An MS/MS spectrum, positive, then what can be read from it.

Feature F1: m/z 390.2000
86.0967 <999> <C5H12N+>, 120.0811 <752> <C8H10N+>, 70.0655 <557> <C4H8N+>, 317.1944 <421>, 72.0813 <180> <C4H10N+>, 298.1476 <169>, 270.1522 <148>, 132.0115 <147>, 110.0716 <91> <C5H8N3+>, 97.0110 <86>, 76.0219 <83>, 93.0700 <80> <C7H9+>, 81.0699 <80> <C6H9+>, 149.1326 <79> <C11H17+>, 209.0999 <77>, 84.0808 <71> <C5H10N+>, 84.0448 <69> <C4H6NO+>, 372.1822 <68>, 129.1025 <68> <C6H13N2O+>, 122.0272 <66>, 159.1177 <65> <C12H15+>, 67.0544 <60> <C5H7+>, 318.1960 <57>, 177.1282 <51> <C12H17O+>, 105.0700 <45> <C8H9+>, 247.2918 <45>, 88.0394 <44> <C3H6NO2+>, 252.1405 <44>
Call: Ion formula probably C18H29N3NaO5+. This ion alone may not settle the call. Eluted at 215 s.

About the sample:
Species: Mus musculus
Instrument: Q Exactive
Study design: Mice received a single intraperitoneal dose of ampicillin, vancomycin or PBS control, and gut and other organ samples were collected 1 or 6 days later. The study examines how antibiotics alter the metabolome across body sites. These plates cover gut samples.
Material: ileum
Extract: methanol-water (1:1)
Method: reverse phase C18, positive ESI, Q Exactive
Project: ABX 3D Mouse Plates 1-16
Tags: 3DMouse
Accession: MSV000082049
